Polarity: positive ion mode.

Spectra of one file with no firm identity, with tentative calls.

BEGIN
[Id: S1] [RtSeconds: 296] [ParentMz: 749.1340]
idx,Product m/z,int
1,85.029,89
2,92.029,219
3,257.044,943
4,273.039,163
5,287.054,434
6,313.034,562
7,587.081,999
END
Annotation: Ion C36H29O18+, likely [M+H]+ of C36H28O18; structure open. Likely class: Flavonoids. Estimated probability 0.90.
Assigned peaks: 85.029 C4H5O2+; 257.044 C14H9O5+; 273.039 C14H9O6+; 287.054 C15H11O6+; 313.034 C16H9O7+; 587.081 C30H19O13+

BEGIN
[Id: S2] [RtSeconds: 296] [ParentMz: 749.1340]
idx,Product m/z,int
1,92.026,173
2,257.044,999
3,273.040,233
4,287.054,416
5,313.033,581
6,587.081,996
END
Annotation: Ion C36H29O18+, likely [M+H]+ of C36H28O18; structure open. Estimated probability 0.89.
Assigned peaks: 92.026 C6H4O+•; 257.044 C14H9O5+; 273.040 C14H9O6+; 313.033 C16H9O7+; 587.081 C30H19O13+

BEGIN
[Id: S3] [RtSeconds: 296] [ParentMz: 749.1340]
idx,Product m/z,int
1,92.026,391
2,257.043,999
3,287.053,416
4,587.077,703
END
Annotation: Composition C36H29O18+; not identified further. This scan alone may not settle the call.

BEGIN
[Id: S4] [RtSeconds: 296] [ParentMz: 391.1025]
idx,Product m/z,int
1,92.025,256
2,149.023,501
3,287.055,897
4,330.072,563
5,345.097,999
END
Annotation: Ion C19H19O9+, likely [M+H]+ of C19H18O9; structure open. Estimated probability 0.88.
Candidates for C19H18O9 [M+H]+, with the chance of each: Clitoriacetal, COc1cc(O)c2c(c1)OC1C(O)Oc3cc(OC)c(OC)cc3C1(O)C2=O: 0.13; COc1ccc2c(c1)OC1C(O)Oc3cc(OC)c(OC)c(O)c3C1(O)C2=O: 0.06; none of these: 0.81
Assigned peaks: 92.025 C6H4O+•; 149.023 C8H5O3+; 287.055 C15H11O6+; 345.097 C18H17O7+ (loss of CH2O2)

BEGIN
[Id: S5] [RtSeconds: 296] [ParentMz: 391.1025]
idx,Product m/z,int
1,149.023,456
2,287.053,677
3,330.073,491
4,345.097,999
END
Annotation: Ion C19H19O9+, likely [M+H]+ of C19H18O9; structure open. Estimated probability 0.88.
Candidates for C19H18O9 [M+H]+, with the chance of each: Clitoriacetal, COc1cc(O)c2c(c1)OC1C(O)Oc3cc(OC)c(OC)cc3C1(O)C2=O: 0.13; COc1ccc2c(c1)OC1C(O)Oc3cc(OC)c(OC)c(O)c3C1(O)C2=O: 0.06; none of these: 0.81
Assigned peaks: 149.023 C8H5O3+; 330.073 C17H14O7+•; 345.097 C18H17O7+ (loss of CH2O2)

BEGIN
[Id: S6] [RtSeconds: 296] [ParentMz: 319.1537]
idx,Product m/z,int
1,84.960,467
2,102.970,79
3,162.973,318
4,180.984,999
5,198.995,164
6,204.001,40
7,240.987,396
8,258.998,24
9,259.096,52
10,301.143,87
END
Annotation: Ion formula probably C18H23O5+. This spectrum alone may not be enough to confirm it. Some main peaks are unassigned, so the spectrum may be mixed.

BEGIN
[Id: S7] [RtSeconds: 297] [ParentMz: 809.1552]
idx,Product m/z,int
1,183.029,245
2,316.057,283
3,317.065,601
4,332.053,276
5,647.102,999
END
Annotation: Ion formula probably C38H33O20+. Estimated probability 0.82.
Assigned peaks: 183.029 C8H7O5+; 316.057 C16H12O7+•; 317.065 C16H13O7+; 332.053 C16H12O8+•; 647.102 C32H23O15+

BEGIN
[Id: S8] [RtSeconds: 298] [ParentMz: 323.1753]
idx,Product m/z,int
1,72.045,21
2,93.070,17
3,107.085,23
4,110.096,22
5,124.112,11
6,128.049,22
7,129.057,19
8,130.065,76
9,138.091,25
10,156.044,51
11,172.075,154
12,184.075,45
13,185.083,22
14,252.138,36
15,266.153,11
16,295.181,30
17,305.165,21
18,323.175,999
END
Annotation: Tentatively C=CC1CN(C=O)CCC1CCC(=O)c1ccnc2ccccc12 (C20H22N2O2, [M+H]+). Estimated probability 0.55.
Candidates for C20H22N2O2 [M+H]+, with the chance of each: C=CC1CN(C=O)CCC1CCC(=O)c1ccnc2ccccc12: 0.55; none of these: 0.45
Assigned peaks: 72.045 C3H6NO+; 93.070 C7H9+; 107.085 C8H11+; 110.096 C7H12N+; 124.112 C8H14N+; 128.049 C9H6N+; 129.057 C9H7N+•; 130.065 C9H8N+; 138.091 C8H12NO+; 156.044 C10H6NO+; 172.075 C11H10NO+; 184.075 C12H10NO+; 185.083 C12H11NO+•; 252.138 C17H18NO+ (loss of C3H5NO); 295.181 C19H23N2O+ (loss of CO); 305.165 C20H21N2O+ (loss of H2O); 323.175 precursor

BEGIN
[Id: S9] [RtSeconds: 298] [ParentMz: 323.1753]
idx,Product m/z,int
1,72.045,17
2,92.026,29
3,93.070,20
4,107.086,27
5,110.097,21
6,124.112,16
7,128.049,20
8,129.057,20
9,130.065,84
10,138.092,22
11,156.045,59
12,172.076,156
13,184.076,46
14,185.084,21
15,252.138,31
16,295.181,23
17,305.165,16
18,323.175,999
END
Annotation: Tentatively C=CC1CN(C=O)CCC1CCC(=O)c1ccnc2ccccc12 (C20H22N2O2, [M+H]+). Estimated probability 0.56.
Candidates for C20H22N2O2 [M+H]+, with the chance of each: C=CC1CN(C=O)CCC1CCC(=O)c1ccnc2ccccc12: 0.56; none of these: 0.44
Assigned peaks: 72.045 C3H6NO+; 92.026 C6H4O+•; 93.070 C7H9+; 107.086 C8H11+; 110.097 C7H12N+; 124.112 C8H14N+; 128.049 C9H6N+; 129.057 C9H7N+•; 130.065 C9H8N+; 138.092 C8H12NO+; 156.045 C10H6NO+; 172.076 C11H10NO+; 184.076 C12H10NO+; 185.084 C12H11NO+•; 252.138 C17H18NO+ (loss of C3H5NO); 295.181 C19H23N2O+ (loss of CO); 305.165 C20H21N2O+ (loss of H2O); 323.175 precursor

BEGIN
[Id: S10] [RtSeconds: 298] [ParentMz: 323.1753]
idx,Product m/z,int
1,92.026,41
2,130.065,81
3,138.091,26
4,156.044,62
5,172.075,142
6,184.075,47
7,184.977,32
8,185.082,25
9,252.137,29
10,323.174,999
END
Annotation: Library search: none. No formula scored well. Small ions: 138.091 C8H12NO+, 130.065 C9H8N+.

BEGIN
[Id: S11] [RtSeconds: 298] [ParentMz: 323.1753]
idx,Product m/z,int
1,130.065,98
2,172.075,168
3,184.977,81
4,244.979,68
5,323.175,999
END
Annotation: Ion C20H23N2O2+, likely [M+H]+ of C20H22N2O2; structure open. Estimated probability 0.86.
Assigned peaks: 130.065 C9H8N+; 172.075 C11H10NO+; 323.175 precursor

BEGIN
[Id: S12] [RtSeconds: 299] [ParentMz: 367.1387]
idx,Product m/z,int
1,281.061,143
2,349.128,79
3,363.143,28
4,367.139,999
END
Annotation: Composition C18H23O8+; not identified further. This scan alone may not settle the call.

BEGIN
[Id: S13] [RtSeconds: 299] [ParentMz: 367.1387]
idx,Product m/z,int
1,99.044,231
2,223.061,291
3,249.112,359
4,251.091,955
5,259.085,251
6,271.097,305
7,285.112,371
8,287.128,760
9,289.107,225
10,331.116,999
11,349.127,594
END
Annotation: Ion C18H23O8+, likely [M+H]+ of C18H22O8; structure open. Estimated probability 0.82.
Assigned peaks: 99.044 C5H7O2+; 223.061 C11H11O5+; 249.112 C14H17O4+; 251.091 C13H15O5+; 271.097 C16H15O4+ (loss of C2H8O4); 285.112 C17H17O4+ (loss of CH6O4); 287.128 C17H19O4+ (loss of CH4O4); 289.107 C16H17O5+ (loss of C2H6O3); 349.127 C18H21O7+ (loss of H2O)

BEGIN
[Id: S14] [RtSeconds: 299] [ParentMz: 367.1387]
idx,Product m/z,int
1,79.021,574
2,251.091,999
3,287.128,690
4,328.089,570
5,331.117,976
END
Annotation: Ion formula probably C18H23O8+. Estimated probability 0.62.
Assigned peaks: 251.091 C13H15O5+; 287.128 C17H19O4+ (loss of CH4O4); 331.117 C18H19O6+ (loss of 2 H2O)

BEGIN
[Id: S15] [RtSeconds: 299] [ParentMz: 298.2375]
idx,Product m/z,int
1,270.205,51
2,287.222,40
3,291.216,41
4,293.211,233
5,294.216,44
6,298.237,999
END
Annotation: Ion formula probably C17H32NO3+.

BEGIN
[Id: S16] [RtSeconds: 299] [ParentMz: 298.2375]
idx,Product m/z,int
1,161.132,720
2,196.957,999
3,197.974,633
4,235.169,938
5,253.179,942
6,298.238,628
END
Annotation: Ion formula probably C17H32NO3+. Estimated probability 0.89.
Assigned peaks: 161.132 C12H17+; 235.169 C15H23O2+ (loss of C2H9NO); 253.179 C15H25O3+ (loss of C2H7N); 298.238 precursor

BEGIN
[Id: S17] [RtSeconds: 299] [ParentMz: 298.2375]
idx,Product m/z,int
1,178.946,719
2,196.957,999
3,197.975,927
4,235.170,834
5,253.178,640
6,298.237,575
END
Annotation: Ion formula probably C17H32NO3+. Some main peaks are unassigned, so the spectrum may be mixed.

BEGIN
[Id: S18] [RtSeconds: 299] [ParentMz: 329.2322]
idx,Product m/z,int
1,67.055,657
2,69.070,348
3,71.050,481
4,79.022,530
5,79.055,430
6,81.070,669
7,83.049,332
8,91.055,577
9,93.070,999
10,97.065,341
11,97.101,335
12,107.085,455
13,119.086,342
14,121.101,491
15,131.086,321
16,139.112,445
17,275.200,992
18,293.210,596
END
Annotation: Ion C18H33O5+, likely [M+H]+ of C18H32O5; structure open. Estimated probability 0.81.
Assigned peaks: 67.055 C5H7+; 69.070 C5H9+; 71.050 C4H7O+; 79.055 C6H7+; 81.070 C6H9+; 83.049 C5H7O+; 91.055 C7H7+; 93.070 C7H9+; 97.065 C6H9O+; 97.101 C7H13+; 107.085 C8H11+; 119.086 C9H11+; 121.101 C9H13+; 131.086 C10H11+; 139.112 C9H15O+; 275.200 C18H27O2+ (loss of 3 H2O)

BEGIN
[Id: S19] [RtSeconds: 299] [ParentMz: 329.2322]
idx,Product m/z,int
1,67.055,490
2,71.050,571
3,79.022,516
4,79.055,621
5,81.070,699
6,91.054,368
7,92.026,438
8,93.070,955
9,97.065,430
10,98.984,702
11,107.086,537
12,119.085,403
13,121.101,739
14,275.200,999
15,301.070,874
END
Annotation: Ion formula probably C18H33O5+. Estimated probability 0.78.
Assigned peaks: 67.055 C5H7+; 71.050 C4H7O+; 79.055 C6H7+; 81.070 C6H9+; 91.054 C7H7+; 92.026 C6H4O+•; 93.070 C7H9+; 97.065 C6H9O+; 107.086 C8H11+; 119.085 C9H11+; 121.101 C9H13+; 275.200 C18H27O2+ (loss of 3 H2O)

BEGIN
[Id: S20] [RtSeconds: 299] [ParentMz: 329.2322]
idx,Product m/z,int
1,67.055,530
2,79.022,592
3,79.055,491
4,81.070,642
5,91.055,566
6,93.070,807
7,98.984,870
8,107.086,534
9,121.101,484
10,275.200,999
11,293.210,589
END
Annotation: Ion C18H33O5+, likely [M+H]+ of C18H32O5; structure open. Estimated probability 0.71.
Assigned peaks: 67.055 C5H7+; 79.055 C6H7+; 81.070 C6H9+; 91.055 C7H7+; 93.070 C7H9+; 107.086 C8H11+; 121.101 C9H13+; 275.200 C18H27O2+ (loss of 3 H2O); 293.210 C18H29O3+ (loss of 2 H2O)

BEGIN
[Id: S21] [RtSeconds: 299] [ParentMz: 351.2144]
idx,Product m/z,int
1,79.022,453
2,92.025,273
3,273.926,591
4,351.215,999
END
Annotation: Ion formula probably C18H32NaO5+. This ion alone may not settle the call.

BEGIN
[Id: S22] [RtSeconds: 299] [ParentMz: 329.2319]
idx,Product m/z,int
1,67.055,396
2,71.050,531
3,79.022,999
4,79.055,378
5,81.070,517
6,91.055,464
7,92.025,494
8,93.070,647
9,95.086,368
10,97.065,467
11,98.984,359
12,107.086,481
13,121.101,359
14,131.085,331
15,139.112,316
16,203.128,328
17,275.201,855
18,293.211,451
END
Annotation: Composition C18H33O5+; not identified further. Estimated probability 1.00.
Assigned peaks: 67.055 C5H7+; 71.050 C4H7O+; 79.055 C6H7+; 81.070 C6H9+; 91.055 C7H7+; 92.025 C6H4O+•; 93.070 C7H9+; 95.086 C7H11+; 97.065 C6H9O+; 107.086 C8H11+; 121.101 C9H13+; 131.085 C10H11+; 139.112 C9H15O+; 203.128 C10H19O4+; 275.201 C18H27O2+ (loss of 3 H2O); 293.211 C18H29O3+ (loss of 2 H2O)

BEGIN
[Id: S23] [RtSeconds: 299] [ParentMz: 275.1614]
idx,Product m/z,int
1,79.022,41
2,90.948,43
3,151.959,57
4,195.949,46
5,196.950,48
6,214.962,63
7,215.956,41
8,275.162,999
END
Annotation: Composition C15H24NaO3+; not identified further. This ion alone may not settle the call.

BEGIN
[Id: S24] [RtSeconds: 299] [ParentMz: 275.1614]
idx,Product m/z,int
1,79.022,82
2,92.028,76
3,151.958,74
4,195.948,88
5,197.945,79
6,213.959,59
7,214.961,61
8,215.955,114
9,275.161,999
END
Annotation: Composition C15H24NaO3+; not identified further. This ion alone may not settle the call.

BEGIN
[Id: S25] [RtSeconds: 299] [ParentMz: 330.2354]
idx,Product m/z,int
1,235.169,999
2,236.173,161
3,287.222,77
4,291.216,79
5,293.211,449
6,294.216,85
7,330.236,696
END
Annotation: Ion C18H33O5+, likely [M+H]+ of C18H32O5; structure open. What was isolated is the M+1 isotope of that ion. Estimated probability 0.78.
